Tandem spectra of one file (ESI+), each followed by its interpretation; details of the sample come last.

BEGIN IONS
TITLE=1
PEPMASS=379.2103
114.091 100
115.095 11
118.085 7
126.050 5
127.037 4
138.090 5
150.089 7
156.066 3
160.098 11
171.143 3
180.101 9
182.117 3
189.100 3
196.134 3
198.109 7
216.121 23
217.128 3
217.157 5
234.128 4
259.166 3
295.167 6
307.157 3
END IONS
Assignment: Small ions: 118.085 C5H12NO2+, 114.091 C6H12NO+. No formula scored well. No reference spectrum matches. Elutes at 1008 s.

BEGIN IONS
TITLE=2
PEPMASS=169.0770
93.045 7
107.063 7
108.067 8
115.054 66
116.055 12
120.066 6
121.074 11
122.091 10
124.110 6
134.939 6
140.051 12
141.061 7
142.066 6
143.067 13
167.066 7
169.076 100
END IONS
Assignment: Composition C11H9N2+; not identified further. A better scan would help confirm this. Elutes at 1010 s.

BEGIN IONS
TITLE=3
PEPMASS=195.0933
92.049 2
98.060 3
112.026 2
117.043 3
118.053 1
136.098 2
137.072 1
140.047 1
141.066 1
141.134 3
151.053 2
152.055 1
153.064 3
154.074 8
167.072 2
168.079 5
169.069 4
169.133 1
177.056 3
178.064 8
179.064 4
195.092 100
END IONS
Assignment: Composition C13H11N2+; not identified further. Elutes at 1019 s.

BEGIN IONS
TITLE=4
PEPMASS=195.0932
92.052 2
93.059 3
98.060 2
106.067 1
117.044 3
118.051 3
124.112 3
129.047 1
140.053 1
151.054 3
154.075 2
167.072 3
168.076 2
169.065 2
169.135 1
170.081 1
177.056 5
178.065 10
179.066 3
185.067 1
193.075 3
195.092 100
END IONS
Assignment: Composition C13H11N2+; not identified further. Elutes at 1022 s.

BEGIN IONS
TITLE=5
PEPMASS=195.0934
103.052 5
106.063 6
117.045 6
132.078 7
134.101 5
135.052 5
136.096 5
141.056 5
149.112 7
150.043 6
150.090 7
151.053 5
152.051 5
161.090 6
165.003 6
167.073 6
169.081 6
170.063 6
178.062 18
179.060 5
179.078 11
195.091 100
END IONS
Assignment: Best ion formula, uncertain: C13H11N2+. Elutes at 1025 s.

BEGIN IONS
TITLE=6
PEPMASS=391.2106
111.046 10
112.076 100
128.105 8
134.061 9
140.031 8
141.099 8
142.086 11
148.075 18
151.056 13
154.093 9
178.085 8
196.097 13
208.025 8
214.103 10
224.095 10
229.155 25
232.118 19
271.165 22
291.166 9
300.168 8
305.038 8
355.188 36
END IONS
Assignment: Precursor loses 2 H2O to 355.188, C6H10O5 to 229.155. Small ions: 142.086 C7H12NO2+, 112.076 C6H10NO+. No formula scored well. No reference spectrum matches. Elutes at 1041 s.

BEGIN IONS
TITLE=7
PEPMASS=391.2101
97.062 7
112.036 7
112.075 100 C6H10NO+
128.104 16
136.079 9
142.085 9
166.084 7
174.111 7
196.095 34
214.106 22
224.092 8
225.159 7 C12H21N2O2+
228.125 7
229.154 14 C11H21N2O3+
232.117 29 C10H18NO5+
239.154 7 C16H19N2+
259.114 11 C7H19N2O8+
261.160 9 C15H21N2O2+
271.164 14 C13H23N2O4+
309.183 7
355.186 32 C17H27N2O6+
356.184 8
END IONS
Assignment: Best ion formula, uncertain: C17H31N2O8+. The call may need more than this one scan. Confidence 0.67. Elutes at 1043 s.

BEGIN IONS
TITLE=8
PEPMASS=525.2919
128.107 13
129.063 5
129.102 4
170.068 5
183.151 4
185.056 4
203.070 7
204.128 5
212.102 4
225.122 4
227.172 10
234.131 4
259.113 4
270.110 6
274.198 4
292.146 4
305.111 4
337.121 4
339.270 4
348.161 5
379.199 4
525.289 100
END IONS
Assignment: Small ions: 129.102 C6H13N2O+, 128.107 C7H14NO+. No formula scored well. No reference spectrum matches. Elutes at 1048 s.

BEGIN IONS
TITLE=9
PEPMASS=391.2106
102.054 10 C4H8NO2+
112.075 100 C6H10NO+
120.078 14
128.108 69
132.103 26
143.085 11 C11H11+
143.118 10 C7H15N2O+
164.106 14 C10H14NO+
166.088 15
170.116 12 C9H16NO2+
174.048 10
194.110 22
196.100 22
196.129 15
203.081 20 C11H11N2O2+
206.082 15 C11H12NO3+
214.105 23
215.139 11 C10H19N2O3+
229.157 22 C16H21O+
230.141 15 C14H18N2O+•
271.165 17 C13H23N2O4+
355.185 22 C17H27N2O6+
END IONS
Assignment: Best ion formula, uncertain: C17H31N2O8+. The call may need more than this one scan. Confidence 0.55. Elutes at 1051 s.

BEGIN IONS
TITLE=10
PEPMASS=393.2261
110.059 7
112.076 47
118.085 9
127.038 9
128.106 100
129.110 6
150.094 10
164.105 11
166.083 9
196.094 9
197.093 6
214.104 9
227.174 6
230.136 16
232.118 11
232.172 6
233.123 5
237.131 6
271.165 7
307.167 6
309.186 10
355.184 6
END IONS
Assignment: Small ions: 112.076 C6H10NO+. Candidate ion formulas, none certain: C17H33N2O8+, score 0.15. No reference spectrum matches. Elutes at 1054 s.

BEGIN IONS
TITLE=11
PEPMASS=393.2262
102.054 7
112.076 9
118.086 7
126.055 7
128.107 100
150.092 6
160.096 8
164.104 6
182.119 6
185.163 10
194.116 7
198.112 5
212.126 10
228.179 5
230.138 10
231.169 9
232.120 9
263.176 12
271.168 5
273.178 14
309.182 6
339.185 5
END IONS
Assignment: Small ions: 150.092 C9H12NO+, 126.055 C6H8NO2+, 118.086 C5H12NO2+, 112.076 C6H10NO+, 102.054 C4H8NO2+. No formula scored well. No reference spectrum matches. Elutes at 1057 s.

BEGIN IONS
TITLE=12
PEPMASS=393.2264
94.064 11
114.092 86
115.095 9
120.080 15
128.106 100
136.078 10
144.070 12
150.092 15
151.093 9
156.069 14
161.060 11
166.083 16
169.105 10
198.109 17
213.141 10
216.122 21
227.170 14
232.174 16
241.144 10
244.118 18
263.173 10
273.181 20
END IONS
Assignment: Small ions: 150.092 C9H12NO+, 120.080 C8H10N+, 114.092 C6H12NO+, 94.064 C6H8N+. No formula scored well. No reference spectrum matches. Elutes at 1067 s.

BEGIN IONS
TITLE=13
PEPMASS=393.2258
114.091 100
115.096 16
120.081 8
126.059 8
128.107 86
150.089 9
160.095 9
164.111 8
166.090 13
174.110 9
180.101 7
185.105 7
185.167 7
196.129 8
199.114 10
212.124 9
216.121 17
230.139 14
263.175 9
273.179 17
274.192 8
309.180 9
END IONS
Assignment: Small ions: 120.081 C8H10N+. No formula scored well. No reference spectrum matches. Elutes at 1068 s.

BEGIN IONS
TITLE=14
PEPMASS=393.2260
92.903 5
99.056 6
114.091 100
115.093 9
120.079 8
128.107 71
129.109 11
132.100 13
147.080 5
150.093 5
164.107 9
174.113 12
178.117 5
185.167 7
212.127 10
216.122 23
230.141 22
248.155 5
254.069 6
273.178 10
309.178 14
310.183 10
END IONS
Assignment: Small ions: 174.113 C8H16NO3+, 164.107 C10H14NO+, 128.107 C7H14NO+. No formula scored well. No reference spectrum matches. Elutes at 1070 s.

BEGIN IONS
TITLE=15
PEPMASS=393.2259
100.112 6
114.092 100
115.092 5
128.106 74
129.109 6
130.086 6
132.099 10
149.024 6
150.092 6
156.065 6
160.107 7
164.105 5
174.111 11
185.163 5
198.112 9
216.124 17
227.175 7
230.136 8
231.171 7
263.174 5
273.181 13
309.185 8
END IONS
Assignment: Small ions: 130.086 C6H12NO2+, 114.092 C6H12NO+, 100.112 C6H14N+. No formula scored well. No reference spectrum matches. Elutes at 1071 s.

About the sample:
Organism: Pseudomonas aeruginosa
Mass spectrometer: maXis
Preparation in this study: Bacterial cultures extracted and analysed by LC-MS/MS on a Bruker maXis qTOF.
Sample: strain: PAO1 phzF2 transposon mutant; genotype: phzF2 transposon insertion mutant; treatment: pyocyanin
Study: Paeruginosa PAO1 - PhzF2 metabolomics
